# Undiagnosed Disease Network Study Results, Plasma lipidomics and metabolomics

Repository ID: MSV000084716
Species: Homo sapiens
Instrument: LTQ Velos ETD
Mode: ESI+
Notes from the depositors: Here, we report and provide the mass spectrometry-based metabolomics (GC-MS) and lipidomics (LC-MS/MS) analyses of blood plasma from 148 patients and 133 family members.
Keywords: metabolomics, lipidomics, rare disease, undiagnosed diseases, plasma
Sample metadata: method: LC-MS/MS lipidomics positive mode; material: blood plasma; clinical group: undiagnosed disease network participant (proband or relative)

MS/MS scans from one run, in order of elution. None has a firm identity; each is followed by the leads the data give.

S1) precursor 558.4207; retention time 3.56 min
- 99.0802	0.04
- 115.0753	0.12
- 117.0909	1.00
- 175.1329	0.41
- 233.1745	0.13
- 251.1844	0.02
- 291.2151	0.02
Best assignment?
[M+NH4]+ of C27H56O10; best candidate, uncertain: PPG (9), CC(O)COC(C)COC(C)COC(C)COC(C)COC(C)COC(C)COC(C)COC(C)CO. Class: Organooxygen compounds.
Possible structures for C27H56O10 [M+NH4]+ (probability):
  PPG (9), CC(O)COC(C)COC(C)COC(C)COC(C)COC(C)COC(C)COC(C)COC(C)CO (67%)
  other (33%)
Peaks:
  m/z 233.1745 C12H25O4+
  m/z 175.1329 C9H19O3+
  m/z 117.0909 C6H13O2+
  m/z 115.0753 C6H11O2+

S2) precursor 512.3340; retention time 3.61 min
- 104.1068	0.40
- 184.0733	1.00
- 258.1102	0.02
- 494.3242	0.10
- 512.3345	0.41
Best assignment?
Tentatively the lipid LPC 16:0;O (C24H50NO8P, [M+H]+).
Peaks:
  m/z 512.3345 precursor
  m/z 494.3242 C24H49NO7P+ (loss of H2O)
  m/z 184.0733 C5H15NO4P+
  m/z 104.1068 C5H14NO+

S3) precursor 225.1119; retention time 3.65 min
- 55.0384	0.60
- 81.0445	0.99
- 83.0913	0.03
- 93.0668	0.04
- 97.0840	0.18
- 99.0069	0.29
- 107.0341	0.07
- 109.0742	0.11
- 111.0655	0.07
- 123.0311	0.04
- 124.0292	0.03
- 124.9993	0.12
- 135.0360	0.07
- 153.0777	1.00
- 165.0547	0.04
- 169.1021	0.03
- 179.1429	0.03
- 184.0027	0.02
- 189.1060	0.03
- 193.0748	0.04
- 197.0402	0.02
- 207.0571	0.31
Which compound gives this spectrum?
The ion is C12H17O4+. This scan alone may not settle the call. Some main peaks are unassigned, so the spectrum may be mixed.

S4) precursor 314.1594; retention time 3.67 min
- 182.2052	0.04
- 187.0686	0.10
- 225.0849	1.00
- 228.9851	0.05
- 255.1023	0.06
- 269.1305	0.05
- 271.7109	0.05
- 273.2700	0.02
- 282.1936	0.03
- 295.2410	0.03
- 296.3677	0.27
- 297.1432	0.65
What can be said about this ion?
Ion formula probably C15H24NO6+. This scan alone may not settle the call. Some main peaks are unassigned, so the spectrum may be mixed.

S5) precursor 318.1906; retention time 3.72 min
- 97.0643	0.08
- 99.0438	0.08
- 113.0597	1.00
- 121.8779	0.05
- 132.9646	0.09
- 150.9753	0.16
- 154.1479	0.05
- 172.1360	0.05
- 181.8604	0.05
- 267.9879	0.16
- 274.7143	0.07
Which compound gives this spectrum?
Ion C15H28NO6+, likely [M+NH4]+ of C15H24O6; structure open. This scan alone may not settle the call.
Peaks:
  m/z 113.0597 C6H9O2+
  m/z 99.0438 C5H7O2+
  m/z 97.0643 C6H9O+

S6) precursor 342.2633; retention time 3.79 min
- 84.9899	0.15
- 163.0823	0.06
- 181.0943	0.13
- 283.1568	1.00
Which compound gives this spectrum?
Ion formula probably C19H36NO4+. This scan alone may not settle the call. Some main peaks are unassigned, so the spectrum may be mixed.

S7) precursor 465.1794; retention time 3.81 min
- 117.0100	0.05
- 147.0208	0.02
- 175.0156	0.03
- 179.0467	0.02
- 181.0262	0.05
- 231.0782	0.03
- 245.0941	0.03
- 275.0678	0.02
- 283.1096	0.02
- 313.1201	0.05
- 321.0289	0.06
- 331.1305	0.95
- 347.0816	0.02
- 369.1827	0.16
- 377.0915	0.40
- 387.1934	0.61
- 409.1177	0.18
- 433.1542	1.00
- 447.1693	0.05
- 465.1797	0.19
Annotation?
Mass differences fit CH4O to 433.1542, C4H8 to 409.1177. Ranked ion formulas (unconfirmed): C20H35O8P2+ (score 0.62, explains 100%). If right, neutral C20H34O8P2, [M+H]+. Assuming C20H35O8P2+: main product ions: 447.1693 C20H33O7P2+, 433.1542 C19H31O7P2+, 409.1177 C16H27O8P2+, 377.0915 C15H23O7P2+, 369.1827 C19H30O5P+, 321.0289 C11H15O7P2+, 313.1201 C15H22O5P+, 181.0262 C5H10O5P+.

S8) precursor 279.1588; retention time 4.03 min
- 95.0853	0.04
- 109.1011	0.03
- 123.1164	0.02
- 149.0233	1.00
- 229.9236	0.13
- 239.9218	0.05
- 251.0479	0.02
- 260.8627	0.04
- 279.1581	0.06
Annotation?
Ion C16H23O4+, likely [M+H]+ of C16H22O4; structure open. Class: Benzene and substituted derivatives.
Possible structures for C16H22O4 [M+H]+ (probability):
  Dibutyl phthalate, CCCCOC(=O)c1ccccc1C(=O)OCCCC (30%)
  Diisobutyl phthalate, CC(C)COC(=O)c1ccccc1C(=O)OCC(C)C (8%)
  MEHP, CCCCC(CC)COC(=O)c1ccccc1C(=O)O (5%)
  Octyl hydrogen phthalate, CCCCCCCCOC(=O)c1ccccc1C(=O)O (5%)
  other (52%)
Peaks:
  m/z 279.1581 precursor
  m/z 149.0233 C8H5O3+ (loss of C8H18O)
